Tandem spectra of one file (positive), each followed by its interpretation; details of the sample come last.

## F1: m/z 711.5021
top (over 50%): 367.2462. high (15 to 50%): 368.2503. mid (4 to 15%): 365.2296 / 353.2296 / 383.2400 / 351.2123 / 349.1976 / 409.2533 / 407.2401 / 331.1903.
Formula: undetermined. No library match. RT = 5.4 min

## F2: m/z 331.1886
top (over 50%): 281.1429. high (15 to 50%): 95.0866 [C7H11+] / 263.1329 / 121.1010 [C9H13+] / 93.0710 [C7H9+] / 133.1004 / 131.0864 [C10H11+] / 109.1014 [C8H13+] / 107.0863 [C8H11+] / 135.1172 [C10H15+ loss of C8H13NaO4].
Best ion formula, uncertain: C18H28NaO4+. The call may need more than this one scan. (p = 0.65). RT = 5.5 min

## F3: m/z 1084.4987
top (over 50%): 1084.5001 [C55H74N9O10S2+ precursor]. high (15 to 50%): 1020.5020 [C54H70N9O9S+ loss of CH4OS] / 392.1982 / 937.4641 / 677.3453 / 1021.5060 / 408.1633. mid (4 to 15%): 578.2770 / 824.3821 / 507.2300.
[M+H]+ of C55H73N9O10S2; a weak lead is Cyclolinopeptide F, CCC(C)C1NC(=O)C(CC[S+](C)[O-])NC(=O)C(C(C)C)NC(=O)C(Cc2c[nH]c3ccccc23)NC(=O)C(Cc2ccccc2)NC(=O)C(Cc2ccccc2)NC(=O)C2CCCN2C(=O)C(CC[S+](C)[O-])NC1=O or something close to it. (p = 0.50). RT = 5.6 min.
Chance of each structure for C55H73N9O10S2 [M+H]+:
CC(C)CC1NC(=O)C(CC[S+](C)[O-])NC(=O)C(C(C)C)NC(=O)C(Cc2c[nH]c3ccccc23)NC(=O)C(Cc2ccccc2)NC(=O)C(Cc2ccccc2)NC(=O)C2CCCN2C(=O)C(CC[S+](C)[O-])NC1=O: 0.26
Cyclolinopeptide F, CCC(C)C1NC(=O)C(CC[S+](C)[O-])NC(=O)C(C(C)C)NC(=O)C(Cc2c[nH]c3ccccc23)NC(=O)C(Cc2ccccc2)NC(=O)C(Cc2ccccc2)NC(=O)C2CCCN2C(=O)C(CC[S+](C)[O-])NC1=O: 0.18
something else: 0.56

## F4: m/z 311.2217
top (over 50%): 133.1010 [C10H13+ loss of C8H18O4] / 93.0703 [C7H9+] / 107.0863 [C8H11+] / 119.0860 [C9H11+ loss of C9H20O4] / 105.0699 [C8H9+] / 91.0548 [C7H7+] / 131.0859 [C10H11+ loss of C8H20O4] / 147.1159 / 81.0712 / 95.0858 [C7H11+].
C18H31O4+; most likely C18H30O4 as [M+H]+. No structure assigned. (p = 0.73). RT = 5.6 min

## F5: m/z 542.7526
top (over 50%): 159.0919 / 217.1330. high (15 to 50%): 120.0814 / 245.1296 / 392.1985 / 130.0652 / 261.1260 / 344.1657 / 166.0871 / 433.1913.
By mass alone: 166.0871 C9H12NO2+, 159.0919 C10H11N2+, 130.0652 C9H8N+, 120.0814 C8H10N+. Formula: undetermined. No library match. RT = 5.6 min

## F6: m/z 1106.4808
top (over 50%): 1106.4818 [C55H73N9NaO10S2+ precursor] / 1042.4836. high (15 to 50%): 1043.4875 / 978.4858 / 979.4877 / 1044.4855 [C54H71N9NaO7S2+ loss of CH2O3]. mid (4 to 15%): 529.7286 / 561.7264 / 980.4910 / 1045.4851 [C54H70N8NaO10S+ loss of CH3NS].
Best ion formula, uncertain: C55H73N9NaO10S2+. Likely class: Carboxylic acids and derivatives. (p = 0.56). RT = 5.6 min.
Chance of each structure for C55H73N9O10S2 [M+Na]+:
CC(C)CC1NC(=O)C(CC[S+](C)[O-])NC(=O)C(C(C)C)NC(=O)C(Cc2c[nH]c3ccccc23)NC(=O)C(Cc2ccccc2)NC(=O)C(Cc2ccccc2)NC(=O)C2CCCN2C(=O)C(CC[S+](C)[O-])NC1=O: 0.15
something else: 0.85

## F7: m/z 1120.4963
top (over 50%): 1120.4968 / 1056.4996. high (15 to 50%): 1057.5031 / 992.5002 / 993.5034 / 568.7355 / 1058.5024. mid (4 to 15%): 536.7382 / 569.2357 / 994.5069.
[M+Na]+ of C56H75N9O10S2; a weak lead is CCC(C)C1NC(=O)C(Cc2c[nH]c3ccccc23)NC(=O)C(Cc2ccccc2)NC(=O)C(Cc2ccccc2)NC(=O)C2CCCN2C(=O)C(CC[S+](C)[O-])NC(=O)C(CC(C)C)NC(=O)C(CC[S+](C)[O-])NC1=O or something close to it. RT = 5.7 min

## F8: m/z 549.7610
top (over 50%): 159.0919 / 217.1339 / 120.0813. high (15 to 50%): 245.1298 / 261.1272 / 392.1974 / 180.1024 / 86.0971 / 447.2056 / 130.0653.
By mass alone: 159.0919 C10H11N2+, 130.0653 C9H8N+, 120.0813 C8H10N+, 86.0971 C5H12N+. Formula: undetermined. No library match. RT = 5.7 min

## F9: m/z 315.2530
top (over 50%): 95.0861 [C7H11+] / 109.1016 [C8H13+] / 81.0711 [C6H9+] / 147.1167 [C11H15+ loss of C7H20O4] / 133.1009 [C10H13+ loss of C8H22O4] / 107.0862 [C8H11+] / 93.0700 [C7H9+] / 135.1166 [C10H15+ loss of C8H20O4] / 121.1013 [C9H13+ loss of C9H22O4]. high (15 to 50%): 119.0854 [C9H11+ loss of C9H24O4].
C18H35O4+; most likely C18H34O4 as [M+H]+. No structure assigned. (p = 0.87). RT = 5.8 min.
Chance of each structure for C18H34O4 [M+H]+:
18-hydroxy-(9,10)-epoxy-octadecanoate, O=C(O)CCCCCCCC1OC1CCCCCCCCO: 0.11
something else: 0.89

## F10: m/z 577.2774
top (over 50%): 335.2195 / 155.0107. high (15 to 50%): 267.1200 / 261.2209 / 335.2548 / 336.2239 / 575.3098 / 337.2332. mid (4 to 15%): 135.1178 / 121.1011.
Ion formula C27H46O11P+; adduct and structure open. Another ion of the same compound would help confirm this. RT = 5.9 min

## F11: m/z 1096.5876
top (over 50%): 1096.5875. high (15 to 50%): 1032.5906 [C55H79N9NaO9+ loss of CH4OS] / 1033.5925. mid (4 to 15%): 1034.5964 / 556.7811. low (up to 4%): 557.2812 / 524.7814 / 1035.5989 / 1076.6086 / 1075.6105.
[M+Na]+ of C56H83N9O10S; a weak lead is CCC(C)C1N=C(O)C(CC(C)C)N=C(O)C(CC[S+](C)[O-])N=C(O)C(C(C)CC)N=C(O)C(C(C)C)N=C(O)C(Cc2ccccc2)N=C(O)C(Cc2ccccc2)N=C(O)C2CCCN2C(=O)C2CCCN2C1=O or something close to it. (p = 0.51). RT = 6.0 min.
Chance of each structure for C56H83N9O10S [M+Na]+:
CCC(C)C1N=C(O)C(CC(C)C)N=C(O)C(CC[S+](C)[O-])N=C(O)C(C(C)CC)N=C(O)C(C(C)C)N=C(O)C(Cc2ccccc2)N=C(O)C(Cc2ccccc2)N=C(O)C2CCCN2C(=O)C2CCCN2C1=O: 0.26
Cyclolinopeptide C, CCC(C)C1NC(=O)C(CC[S+](C)[O-])NC(=O)C(C(C)CC)NC(=O)C(C(C)C)NC(=O)C(Cc2ccccc2)NC(=O)C(Cc2ccccc2)NC(=O)C2CCCN2C(=O)C2CCCN2C(=O)C(C(C)CC)NC1=O: 0.14
something else: 0.60

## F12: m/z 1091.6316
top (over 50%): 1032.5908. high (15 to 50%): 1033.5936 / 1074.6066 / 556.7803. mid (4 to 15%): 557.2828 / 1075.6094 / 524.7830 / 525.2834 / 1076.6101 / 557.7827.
Ion formula C56H87N10O10S+; adduct and structure open. Another ion of the same compound would help confirm this. RT = 6.0 min

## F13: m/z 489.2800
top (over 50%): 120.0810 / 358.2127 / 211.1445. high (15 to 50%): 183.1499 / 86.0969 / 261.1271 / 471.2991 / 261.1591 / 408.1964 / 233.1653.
By mass alone: 120.0810 C8H10N+, 86.0969 C5H12N+. Formula: undetermined. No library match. RT = 6.2 min

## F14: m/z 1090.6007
top (over 50%): 1090.6012 [C56H84N9O11S+ precursor]. high (15 to 50%): 977.5191 [C50H73N8O10S+ loss of C6H11NO] / 588.3198 / 489.2500 / 978.5173 / 864.4348 / 701.4011 / 1087.5513. mid (4 to 15%): 1088.5438 / 342.1825.
[M+H]+ of C56H83N9O11S; a weak lead is CCC(C)C1NC(=O)C(C(C)C)NC(=O)C(Cc2ccccc2)NC(=O)C(Cc2ccccc2)NC(=O)C2CCCN2C(=O)C2CCCN2C(=O)C(C(C)CC)NC(=O)C(CC(C)C)NC(=O)C(CCS(C)(=O)=O)NC1=O or something close to it. Likely class: Carboxylic acids and derivatives. (p = 0.52). RT = 6.3 min.
Chance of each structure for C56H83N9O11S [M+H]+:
CCC(C)C1NC(=O)C(C(C)C)NC(=O)C(Cc2ccccc2)NC(=O)C(Cc2ccccc2)NC(=O)C2CCCN2C(=O)C2CCCN2C(=O)C(C(C)CC)NC(=O)C(CC(C)C)NC(=O)C(CCS(C)(=O)=O)NC1=O: 0.43
something else: 0.57

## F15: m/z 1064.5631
top (over 50%): 1064.5625 [C57H78N9O9S+ precursor] / 951.4803 [C51H67N8O8S+ loss of C6H11NO]. high (15 to 50%): 392.1977 / 578.2772 / 952.4834 [C55H66N7O6S+ loss of C2H12N2O3] / 691.3603 / 838.3972 / 374.2112 / 245.1289 [C14H17N2O2+] / 261.1276.
[M+H]+ of C57H77N9O9S; a weak lead is Cyclolinopeptide D, CCC(C)C1NC(=O)C(Cc2c[nH]c3ccccc23)NC(=O)C(Cc2ccccc2)NC(=O)C(Cc2ccccc2)NC(=O)C2CCCN2C(=O)C(C(C)CC)NC(=O)C(C(C)CC)NC(=O)C(CC[S+](C)[O-])NC1=O or something close to it. Likely class: Carboxylic acids and derivatives. (p = 0.52). RT = 6.4 min.
Chance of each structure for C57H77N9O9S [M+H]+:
Cyclolinopeptide D, CCC(C)C1NC(=O)C(Cc2c[nH]c3ccccc23)NC(=O)C(Cc2ccccc2)NC(=O)C(Cc2ccccc2)NC(=O)C2CCCN2C(=O)C(C(C)CC)NC(=O)C(C(C)CC)NC(=O)C(CC[S+](C)[O-])NC1=O: 0.19
CCC(C)C1NC(=O)C(Cc2c[nH]c3ccccc23)NC(=O)C(Cc2ccccc2)NC(=O)C(Cc2ccccc2)NC(=O)C2CCCN2C(=O)C(CC(C)C)NC(=O)C(CC(C)C)NC(=O)C(CC[S+](C)[O-])NC1=O: 0.15
something else: 0.66

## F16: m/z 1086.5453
top (over 50%): 1086.5470 [C57H77N9NaO9S+ precursor] / 1022.5471 [C56H76N7O9S+ loss of CHN2Na]. high (15 to 50%): 1023.5507. mid (4 to 15%): 1024.5557 / 551.7610. low (up to 4%): 552.2607 / 1025.5609 / 519.7599.
[M+Na]+ of C57H77N9O9S; a weak lead is CCC(C)C1NC(=O)C(Cc2c[nH]c3ccccc23)NC(=O)C(Cc2ccccc2)NC(=O)C(Cc2ccccc2)NC(=O)C2CCCN2C(=O)C(CC(C)C)NC(=O)C(CC(C)C)NC(=O)C(CC[S+](C)[O-])NC1=O or something close to it. Likely class: Carboxylic acids and derivatives. (p = 0.52). RT = 6.4 min.
Chance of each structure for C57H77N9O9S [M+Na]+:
CCC(C)C1NC(=O)C(Cc2c[nH]c3ccccc23)NC(=O)C(Cc2ccccc2)NC(=O)C(Cc2ccccc2)NC(=O)C2CCCN2C(=O)C(CC(C)C)NC(=O)C(CC(C)C)NC(=O)C(CC[S+](C)[O-])NC1=O: 0.17
Cyclolinopeptide D, CCC(C)C1NC(=O)C(Cc2c[nH]c3ccccc23)NC(=O)C(Cc2ccccc2)NC(=O)C(Cc2ccccc2)NC(=O)C2CCCN2C(=O)C(C(C)CC)NC(=O)C(C(C)CC)NC(=O)C(CC[S+](C)[O-])NC1=O: 0.05
something else: 0.78

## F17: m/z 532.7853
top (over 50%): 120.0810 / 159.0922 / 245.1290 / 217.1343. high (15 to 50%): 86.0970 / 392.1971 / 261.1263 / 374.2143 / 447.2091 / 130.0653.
By mass alone: 159.0922 C10H11N2+, 130.0653 C9H8N+, 120.0810 C8H10N+, 86.0970 C5H12N+. Formula: undetermined. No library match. RT = 6.4 min

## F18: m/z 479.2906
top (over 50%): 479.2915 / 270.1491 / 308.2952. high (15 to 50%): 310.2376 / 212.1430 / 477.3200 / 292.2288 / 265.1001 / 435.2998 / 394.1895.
Best ion formula, uncertain: C29H39N2O4+. RT = 6.8 min

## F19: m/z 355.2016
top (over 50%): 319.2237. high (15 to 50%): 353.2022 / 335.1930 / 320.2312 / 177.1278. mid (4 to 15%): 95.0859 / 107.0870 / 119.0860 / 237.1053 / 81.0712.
Best ion formula, uncertain: C21H27N2O3+. The call may need more than this one scan. Some main peaks are unassigned, so the spectrum may be mixed. RT = 6.8 min

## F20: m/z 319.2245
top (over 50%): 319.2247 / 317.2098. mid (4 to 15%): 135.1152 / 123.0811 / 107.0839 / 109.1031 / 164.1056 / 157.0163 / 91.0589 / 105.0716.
Best ion formula, uncertain: C18H32NaO3+. RT = 6.9 min

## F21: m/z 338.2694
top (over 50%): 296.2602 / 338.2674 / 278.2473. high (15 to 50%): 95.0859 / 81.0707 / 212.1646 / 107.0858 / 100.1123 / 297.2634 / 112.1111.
Losses from the precursor: C2H2O to 296.2602. By mass alone: 107.0858 C8H11+, 100.1123 C6H14N+, 95.0859 C7H11+. Formula: undetermined. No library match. RT = 7.0 min

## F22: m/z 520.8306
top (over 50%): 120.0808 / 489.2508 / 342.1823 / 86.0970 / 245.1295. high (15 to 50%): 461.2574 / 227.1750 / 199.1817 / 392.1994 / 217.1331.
By mass alone: 120.0808 C8H10N+, 86.0970 C5H12N+. Formula: undetermined. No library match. RT = 7.1 min

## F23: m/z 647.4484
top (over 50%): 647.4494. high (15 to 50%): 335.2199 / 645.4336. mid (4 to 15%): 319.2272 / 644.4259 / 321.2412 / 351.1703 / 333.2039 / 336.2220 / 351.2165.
Best ion formula, uncertain: C36H64NaO8+. The call may need more than this one scan. RT = 7.2 min

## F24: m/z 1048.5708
top (over 50%): 935.4851 [C51H67N8O7S+ loss of C6H11NO] / 1048.5743 [C57H78N9O8S+ precursor] / 691.3594 / 392.1980 / 822.4021 / 578.2778 / 936.4869 [C55H66N7O5S+ loss of C2H12N2O3]. high (15 to 50%): 245.1293 / 823.4030 / 358.2166.
[M+H]+ of C57H77N9O8S; a weak lead is CCC(C)C1NC(=O)C(Cc2c[nH]c3ccccc23)NC(=O)C(Cc2ccccc2)NC(=O)C(Cc2ccccc2)NC(=O)C2CCCN2C(=O)C(CC(C)C)NC(=O)C(CC(C)C)NC(=O)C(CCSC)NC1=O or something close to it. Likely class: Carboxylic acids and derivatives. (p = 0.52). RT = 7.3 min.
Chance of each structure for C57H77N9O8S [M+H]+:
CCC(C)C1NC(=O)C(Cc2c[nH]c3ccccc23)NC(=O)C(Cc2ccccc2)NC(=O)C(Cc2ccccc2)NC(=O)C2CCCN2C(=O)C(CC(C)C)NC(=O)C(CC(C)C)NC(=O)C(CCSC)NC1=O: 0.18
CCC(C)C1NC(=O)C(Cc2c[nH]c3ccccc23)NC(=O)C(Cc2ccccc2)NC(=O)C(Cc2ccccc2)NC(=O)C2CCCN2C(=O)C(C(C)CC)NC(=O)C(C(C)CC)NC(=O)C(CCSC)NC1=O (in silico): 0.08
something else: 0.74

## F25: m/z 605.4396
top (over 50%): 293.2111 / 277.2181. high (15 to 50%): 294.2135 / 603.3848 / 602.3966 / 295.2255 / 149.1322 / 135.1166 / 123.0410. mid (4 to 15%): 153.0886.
Formula: undetermined. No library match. RT = 7.4 min

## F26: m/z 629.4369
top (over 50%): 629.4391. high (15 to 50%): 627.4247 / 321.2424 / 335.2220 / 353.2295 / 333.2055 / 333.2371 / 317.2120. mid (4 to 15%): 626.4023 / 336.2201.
Best ion formula, uncertain: C36H62NaO7+. The call may need more than this one scan. RT = 7.4 min

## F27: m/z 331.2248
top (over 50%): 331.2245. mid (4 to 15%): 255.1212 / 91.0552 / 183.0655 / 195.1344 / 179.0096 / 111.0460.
Ion formula C19H32NaO3+; adduct and structure open. Another ion of the same compound would help confirm this. RT = 7.6 min

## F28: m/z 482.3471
top (over 50%): 202.1074 [C9H16NO4+]. high (15 to 50%): 184.0971 [C9H14NO3+]. mid (4 to 15%): 220.1198 / 203.1102 / 142.0873 [C7H12NO2+] / 123.0419 / 124.0762 [C7H10NO+] / 237.1135 [C13H17O4+] / 319.1106 / 295.1507.
C27H48NO6+; most likely C27H47NO6 as [M+H]+. No structure assigned. (p = 0.89). RT = 7.8 min

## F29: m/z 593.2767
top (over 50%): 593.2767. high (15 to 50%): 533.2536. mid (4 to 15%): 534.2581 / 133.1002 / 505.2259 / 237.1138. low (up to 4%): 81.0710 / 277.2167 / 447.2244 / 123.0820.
Formula: undetermined. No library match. RT = 8.2 min

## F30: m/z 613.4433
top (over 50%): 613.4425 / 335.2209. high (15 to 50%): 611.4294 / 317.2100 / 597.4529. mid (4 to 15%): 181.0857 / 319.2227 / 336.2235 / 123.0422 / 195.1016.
Formula: undetermined. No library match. RT = 8.5 min

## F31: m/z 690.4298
top (over 50%): 690.4299 [C35H61N3NaO9+ precursor]. low (up to 4%): 329.1554 [C23H21O2+] / 563.3340 [C30H47N2O8+ loss of C5H14NNaO] / 209.0781 / 687.4874 / 195.1008 [C9H13N3O2+•] / 181.0853 [C8H11N3O2+•] / 688.4993 / 409.2598 [C23H37O6+] / 123.0408 [C2H7N2O4+].
Best ion formula, uncertain: C35H61N3NaO9+. Likely class: Peptidomimetics. (p = 0.59). RT = 8.6 min.
Chance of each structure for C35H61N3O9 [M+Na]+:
Enniatin A1, CCC(C)C1C(=O)OC(C(C)C)C(=O)N(C)C(C(C)CC)C(=O)OC(C(C)C)C(=O)N(C)C(C(C)C)C(=O)OC(C(C)C)C(=O)N1C: 0.20
Enniatin I, CCC(C)C1OC(=O)C(C(C)C)N(C)C(=O)C(C(C)C)OC(=O)C(C(C)C)N(C)C(=O)C(C(C)CC)OC(=O)C(C(C)C)N(C)C1=O: 0.06
something else: 0.74

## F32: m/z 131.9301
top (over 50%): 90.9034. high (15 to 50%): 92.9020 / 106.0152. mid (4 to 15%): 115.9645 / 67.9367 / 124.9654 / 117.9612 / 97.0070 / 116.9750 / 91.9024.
Reads as inorganic or metal-containing ion. (p = 0.80). RT = 12.2 min

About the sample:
Study organism: Rhinoceros
MS platform: maXis
Study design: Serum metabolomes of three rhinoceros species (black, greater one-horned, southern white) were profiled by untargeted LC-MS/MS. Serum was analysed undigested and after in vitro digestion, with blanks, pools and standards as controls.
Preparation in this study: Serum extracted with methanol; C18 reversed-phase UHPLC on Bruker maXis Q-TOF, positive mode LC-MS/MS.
Title: SD Zoo - Rhino serum - 2020
Tags: Rhino, serum metabolome
MassIVE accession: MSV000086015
